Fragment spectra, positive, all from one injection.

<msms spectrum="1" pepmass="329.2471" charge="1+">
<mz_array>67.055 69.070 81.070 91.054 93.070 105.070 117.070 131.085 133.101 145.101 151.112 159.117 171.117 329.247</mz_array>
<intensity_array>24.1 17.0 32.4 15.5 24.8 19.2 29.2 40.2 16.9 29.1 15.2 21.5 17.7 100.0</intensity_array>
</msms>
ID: Likely the lipid FA 22:5;O (C22H34O3, [M+H-H2O]+). Estimated probability 0.81. It comes off at 7.2 min.
Assigned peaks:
- 329.247 C22H33O2+ precursor
- 171.117 C13H15+ (loss of C9H18O2)
- 159.117 C12H15+ (loss of C10H18O2)
- 151.112 C10H15O+ (loss of C12H18O)
- 145.101 C11H13+ (loss of C11H20O2)
- 133.101 C10H13+ (loss of C12H20O2)
- 131.085 C10H11+ (loss of C12H22O2)
- 117.070 C9H9+
- 105.070 C8H9+
- 93.070 C7H9+
- 91.054 C7H7+
- 81.070 C6H9+
- 69.070 C5H9+
- 67.055 C5H7+

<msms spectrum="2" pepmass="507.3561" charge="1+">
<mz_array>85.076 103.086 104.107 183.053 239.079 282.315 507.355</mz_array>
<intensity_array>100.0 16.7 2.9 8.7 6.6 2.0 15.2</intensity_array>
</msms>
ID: Ion formula probably C25H52N2O6P+. This ion alone may not settle the call. Estimated probability 0.82. It comes off at 7.1 min.
Assigned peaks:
- 507.355 C25H52N2O6P+ precursor
- 239.079 C7H16N2O5P+
- 183.053 C4H12N2O4P+
- 103.086 C4H11N2O+
- 85.076 C4H9N2+

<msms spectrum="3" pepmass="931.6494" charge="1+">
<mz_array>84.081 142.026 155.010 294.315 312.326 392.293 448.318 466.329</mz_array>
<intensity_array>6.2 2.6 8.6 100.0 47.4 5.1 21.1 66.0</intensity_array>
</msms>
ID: Ion formula probably C46H97N2O12P2+. Estimated probability 0.55. It comes off at 7.1 min.
Assigned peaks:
- 466.329 C23H49NO6P+
- 448.318 C23H47NO5P+
- 392.293 C20H43NO4P+
- 312.326 C20H42NO+
- 294.315 C20H40N+
- 155.010 C3H8O5P+
- 84.081 C5H10N+

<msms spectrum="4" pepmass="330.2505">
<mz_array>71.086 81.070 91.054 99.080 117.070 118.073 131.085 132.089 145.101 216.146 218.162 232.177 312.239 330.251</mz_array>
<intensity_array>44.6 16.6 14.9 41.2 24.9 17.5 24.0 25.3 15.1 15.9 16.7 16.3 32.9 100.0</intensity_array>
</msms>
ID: The ion is C22H33O2+. The selected precursor is its M+1 isotope peak. Estimated probability 0.97. It comes off at 7.1 min.

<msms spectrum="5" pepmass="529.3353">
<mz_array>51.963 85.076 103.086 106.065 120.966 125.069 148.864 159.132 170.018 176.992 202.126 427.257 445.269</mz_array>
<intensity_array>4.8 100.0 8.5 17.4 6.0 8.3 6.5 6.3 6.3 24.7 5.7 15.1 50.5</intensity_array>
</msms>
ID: Low-mass fragments fit 106.065 C7H8N+, 103.086 C4H11N2O+, 85.076 C4H9N2+. No confident formula. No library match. It comes off at 7.2 min.

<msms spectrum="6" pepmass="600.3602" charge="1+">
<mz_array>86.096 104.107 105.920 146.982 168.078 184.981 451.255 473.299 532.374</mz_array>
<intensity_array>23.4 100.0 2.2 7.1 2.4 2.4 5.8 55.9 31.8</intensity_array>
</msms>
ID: Low-mass fragments fit 104.107 C5H14NO+, 86.096 C5H12N+. Possible markers: 104.107 (choline), 86.096 (leucine or isoleucine immonium). No confident formula. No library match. It comes off at 7.2 min.

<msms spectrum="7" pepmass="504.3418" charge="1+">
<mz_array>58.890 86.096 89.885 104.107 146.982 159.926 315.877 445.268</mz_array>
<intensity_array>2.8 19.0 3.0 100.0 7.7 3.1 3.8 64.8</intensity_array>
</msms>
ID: A weak lead: LPC O-16:0, C24H52NO6P, [M+Na]+. Estimated probability 0.64. It comes off at 7.2 min.
Assigned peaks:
- 445.268 C21H43NaO6P+ (loss of C3H9N)
- 146.982 C2H5NaO4P+
- 104.107 C5H14NO+
- 86.096 C5H12N+

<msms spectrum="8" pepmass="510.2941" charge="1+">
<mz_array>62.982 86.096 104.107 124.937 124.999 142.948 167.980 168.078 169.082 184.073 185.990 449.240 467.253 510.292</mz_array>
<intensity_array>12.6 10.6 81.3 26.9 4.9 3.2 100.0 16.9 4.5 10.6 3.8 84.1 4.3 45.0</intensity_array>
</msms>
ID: Low-mass fragments fit 104.107 C5H14NO+, 86.096 C5H12N+. Possible markers: 104.107 (choline). No confident formula. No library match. It comes off at 7.1 min.

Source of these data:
Source given for the study: environmental samples
Mass spectrometer: Q Exactive
Sample: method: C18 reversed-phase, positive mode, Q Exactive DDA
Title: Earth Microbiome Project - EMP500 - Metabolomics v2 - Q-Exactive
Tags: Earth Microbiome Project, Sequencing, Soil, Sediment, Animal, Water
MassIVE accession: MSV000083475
